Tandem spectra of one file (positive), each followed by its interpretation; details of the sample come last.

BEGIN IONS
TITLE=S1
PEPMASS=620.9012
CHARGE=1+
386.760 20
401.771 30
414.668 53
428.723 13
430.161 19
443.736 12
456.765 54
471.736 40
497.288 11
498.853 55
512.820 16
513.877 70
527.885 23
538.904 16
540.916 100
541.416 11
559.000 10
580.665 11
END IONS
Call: Likely inorganic or metal-containing ion. Estimated probability 0.65. Observed at 54.3 min.

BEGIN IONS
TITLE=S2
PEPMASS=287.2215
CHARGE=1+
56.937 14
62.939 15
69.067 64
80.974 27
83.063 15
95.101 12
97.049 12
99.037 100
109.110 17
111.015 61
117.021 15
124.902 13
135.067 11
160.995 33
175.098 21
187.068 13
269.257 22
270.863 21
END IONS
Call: Tentative composition C16H31O4+. Much of the strong signal is not assigned to this ion. Observed at 54.3 min.

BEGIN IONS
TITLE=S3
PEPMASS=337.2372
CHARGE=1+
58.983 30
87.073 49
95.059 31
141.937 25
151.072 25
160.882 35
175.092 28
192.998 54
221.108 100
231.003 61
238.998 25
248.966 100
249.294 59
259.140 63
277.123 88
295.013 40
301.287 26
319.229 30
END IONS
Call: Tentative composition C20H33O4+. Much of the strong signal is not assigned to this ion. Observed at 54.3 min.

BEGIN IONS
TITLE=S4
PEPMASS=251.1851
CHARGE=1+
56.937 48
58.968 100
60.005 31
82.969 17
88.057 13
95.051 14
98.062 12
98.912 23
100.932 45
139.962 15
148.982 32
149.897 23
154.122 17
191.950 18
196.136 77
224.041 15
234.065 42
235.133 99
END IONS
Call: Not annotated. Observed at 54.3 min.

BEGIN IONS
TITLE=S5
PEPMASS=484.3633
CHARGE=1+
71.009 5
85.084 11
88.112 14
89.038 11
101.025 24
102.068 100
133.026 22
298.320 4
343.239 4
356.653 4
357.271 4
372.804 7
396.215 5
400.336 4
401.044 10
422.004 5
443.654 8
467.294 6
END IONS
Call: Unknown. Observed at 54.3 min.

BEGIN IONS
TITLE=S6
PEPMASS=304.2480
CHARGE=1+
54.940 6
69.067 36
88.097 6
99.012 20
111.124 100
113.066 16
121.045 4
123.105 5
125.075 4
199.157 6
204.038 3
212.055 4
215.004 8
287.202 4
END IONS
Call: Tentative composition C16H34NO4+. This scan alone may not settle the call. Much of the strong signal is not assigned to this ion. Observed at 54.3 min.

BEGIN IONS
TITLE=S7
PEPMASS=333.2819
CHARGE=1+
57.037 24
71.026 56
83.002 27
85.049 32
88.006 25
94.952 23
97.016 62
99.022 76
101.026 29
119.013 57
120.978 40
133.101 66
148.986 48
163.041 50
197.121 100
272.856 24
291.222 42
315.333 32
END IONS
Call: Unassigned. Observed at 54.3 min.

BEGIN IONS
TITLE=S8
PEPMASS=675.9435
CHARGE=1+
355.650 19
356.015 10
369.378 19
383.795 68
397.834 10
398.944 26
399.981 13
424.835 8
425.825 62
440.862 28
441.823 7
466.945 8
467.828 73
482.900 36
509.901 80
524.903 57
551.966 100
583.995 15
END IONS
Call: Likely inorganic or metal-containing ion. Estimated probability 0.65. Observed at 54.3 min.

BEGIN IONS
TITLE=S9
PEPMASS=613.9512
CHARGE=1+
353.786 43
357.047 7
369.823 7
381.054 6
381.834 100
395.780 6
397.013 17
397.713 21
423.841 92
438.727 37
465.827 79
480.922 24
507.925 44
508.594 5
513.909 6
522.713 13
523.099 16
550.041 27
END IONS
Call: Likely inorganic or metal-containing ion. Estimated probability 0.65. Observed at 54.3 min.

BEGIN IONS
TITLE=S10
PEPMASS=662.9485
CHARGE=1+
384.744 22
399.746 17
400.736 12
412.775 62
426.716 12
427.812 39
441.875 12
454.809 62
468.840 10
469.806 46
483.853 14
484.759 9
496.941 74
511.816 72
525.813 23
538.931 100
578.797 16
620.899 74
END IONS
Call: Likely inorganic or metal-containing ion. Estimated probability 0.65. Observed at 54.3 min.

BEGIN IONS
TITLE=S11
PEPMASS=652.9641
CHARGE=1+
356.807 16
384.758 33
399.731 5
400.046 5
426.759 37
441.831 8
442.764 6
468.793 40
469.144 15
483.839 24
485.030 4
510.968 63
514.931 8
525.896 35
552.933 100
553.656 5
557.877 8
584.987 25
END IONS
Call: Likely inorganic or metal-containing ion. Estimated probability 0.65. Observed at 54.3 min.

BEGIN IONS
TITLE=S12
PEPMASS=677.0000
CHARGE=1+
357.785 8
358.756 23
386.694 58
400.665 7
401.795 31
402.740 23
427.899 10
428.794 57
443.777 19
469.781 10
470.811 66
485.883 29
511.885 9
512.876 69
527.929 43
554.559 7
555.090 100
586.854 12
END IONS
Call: Likely inorganic or metal-containing ion. Estimated probability 0.65. Observed at 54.3 min.

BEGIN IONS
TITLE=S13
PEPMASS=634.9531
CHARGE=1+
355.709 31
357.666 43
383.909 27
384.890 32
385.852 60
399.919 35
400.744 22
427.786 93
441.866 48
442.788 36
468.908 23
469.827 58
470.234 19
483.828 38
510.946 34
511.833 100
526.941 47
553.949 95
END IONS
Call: Likely inorganic or metal-containing ion. Estimated probability 0.65. Observed at 54.3 min.

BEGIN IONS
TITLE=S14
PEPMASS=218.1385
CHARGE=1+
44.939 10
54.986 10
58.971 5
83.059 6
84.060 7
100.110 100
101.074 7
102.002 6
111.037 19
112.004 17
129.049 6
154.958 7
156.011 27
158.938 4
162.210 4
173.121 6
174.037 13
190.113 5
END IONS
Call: Tentative composition C10H20NO4+. Much of the strong signal is not assigned to this ion. Observed at 54.3 min.

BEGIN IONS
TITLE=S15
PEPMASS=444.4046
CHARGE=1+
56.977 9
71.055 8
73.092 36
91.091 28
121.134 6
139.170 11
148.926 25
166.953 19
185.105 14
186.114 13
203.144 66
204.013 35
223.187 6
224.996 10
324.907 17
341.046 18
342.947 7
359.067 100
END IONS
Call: Tentative composition C26H54NO4+. This scan alone may not settle the call. Much of the strong signal is not assigned to this ion. Observed at 54.3 min.

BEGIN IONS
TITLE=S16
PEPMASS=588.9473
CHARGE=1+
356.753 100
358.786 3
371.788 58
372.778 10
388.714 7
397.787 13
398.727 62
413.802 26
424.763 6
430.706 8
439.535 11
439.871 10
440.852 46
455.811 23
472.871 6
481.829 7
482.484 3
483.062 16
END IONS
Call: Likely inorganic or metal-containing ion. Estimated probability 0.65. Observed at 54.3 min.

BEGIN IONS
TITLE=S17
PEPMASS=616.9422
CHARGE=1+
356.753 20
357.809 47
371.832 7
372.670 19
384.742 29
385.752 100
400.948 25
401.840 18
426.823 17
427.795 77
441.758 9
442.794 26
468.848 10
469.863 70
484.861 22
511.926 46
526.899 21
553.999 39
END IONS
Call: Likely inorganic or metal-containing ion. Estimated probability 0.65. Observed at 54.3 min.

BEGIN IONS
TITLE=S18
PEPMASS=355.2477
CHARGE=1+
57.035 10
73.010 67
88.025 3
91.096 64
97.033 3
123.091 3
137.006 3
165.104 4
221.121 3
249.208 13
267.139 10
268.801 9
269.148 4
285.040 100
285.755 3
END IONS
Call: Tentative composition C20H35O5+. This ion alone may not settle the call. Much of the strong signal is not assigned to this ion. Observed at 54.3 min.

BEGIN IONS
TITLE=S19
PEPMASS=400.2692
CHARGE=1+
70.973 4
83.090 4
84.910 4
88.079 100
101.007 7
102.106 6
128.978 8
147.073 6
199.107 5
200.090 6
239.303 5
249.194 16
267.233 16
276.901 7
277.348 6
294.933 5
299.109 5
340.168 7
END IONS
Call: Tentative composition C21H38NO6+. Much of the strong signal is not assigned to this ion. Observed at 54.3 min.

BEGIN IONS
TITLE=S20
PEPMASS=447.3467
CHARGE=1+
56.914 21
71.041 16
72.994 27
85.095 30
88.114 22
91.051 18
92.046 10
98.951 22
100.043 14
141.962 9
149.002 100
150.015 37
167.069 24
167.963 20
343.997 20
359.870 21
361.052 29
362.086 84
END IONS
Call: Tentative composition C28H47O4+. Much of the strong signal is not assigned to this ion. Observed at 54.3 min.

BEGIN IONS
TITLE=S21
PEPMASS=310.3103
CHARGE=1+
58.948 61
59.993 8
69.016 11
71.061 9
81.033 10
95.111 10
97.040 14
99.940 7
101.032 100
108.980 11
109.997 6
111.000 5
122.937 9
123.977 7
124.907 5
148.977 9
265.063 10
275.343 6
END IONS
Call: Tentative composition C20H40NO+. This scan alone may not settle the call. Much of the strong signal is not assigned to this ion. Observed at 54.3 min.

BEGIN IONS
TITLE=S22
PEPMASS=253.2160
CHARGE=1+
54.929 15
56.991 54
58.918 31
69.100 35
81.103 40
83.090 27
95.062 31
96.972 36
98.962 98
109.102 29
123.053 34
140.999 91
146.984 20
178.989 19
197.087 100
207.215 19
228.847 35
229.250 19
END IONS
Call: Tentative composition C16H29O2+. This scan alone may not settle the call. Much of the strong signal is not assigned to this ion. Observed at 54.3 min.

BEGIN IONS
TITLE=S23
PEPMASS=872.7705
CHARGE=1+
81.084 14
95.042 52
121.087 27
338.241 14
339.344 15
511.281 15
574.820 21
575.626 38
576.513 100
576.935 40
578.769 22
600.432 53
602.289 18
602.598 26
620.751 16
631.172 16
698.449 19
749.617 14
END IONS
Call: Tentative composition C55H102NO6+. Much of the strong signal is not assigned to this ion. Observed at 54.3 min.

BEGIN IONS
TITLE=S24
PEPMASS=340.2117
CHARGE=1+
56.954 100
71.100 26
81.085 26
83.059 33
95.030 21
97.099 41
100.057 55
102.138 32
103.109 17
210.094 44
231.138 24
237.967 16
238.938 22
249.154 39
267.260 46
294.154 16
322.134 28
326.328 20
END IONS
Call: Tentative composition C18H30NO5+. Observed at 54.3 min.

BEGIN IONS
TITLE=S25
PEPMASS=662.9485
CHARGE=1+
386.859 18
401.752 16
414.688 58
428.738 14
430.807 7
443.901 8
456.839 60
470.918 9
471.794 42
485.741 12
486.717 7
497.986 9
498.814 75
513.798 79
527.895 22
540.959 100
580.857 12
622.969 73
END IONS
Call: Likely inorganic or metal-containing ion. Estimated probability 0.65. Observed at 54.3 min.

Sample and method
Species: Homo sapiens
Instrument: Orbitrap Eclipse
Study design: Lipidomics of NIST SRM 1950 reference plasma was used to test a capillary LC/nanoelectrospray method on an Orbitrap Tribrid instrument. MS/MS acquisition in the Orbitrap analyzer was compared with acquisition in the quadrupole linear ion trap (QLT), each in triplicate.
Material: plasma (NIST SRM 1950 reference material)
Method: MS/MS in quadrupole linear ion trap
Dataset: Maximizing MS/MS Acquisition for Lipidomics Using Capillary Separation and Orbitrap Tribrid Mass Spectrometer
Keywords: lipidomics, nanoLC, tribrid instrument
Repository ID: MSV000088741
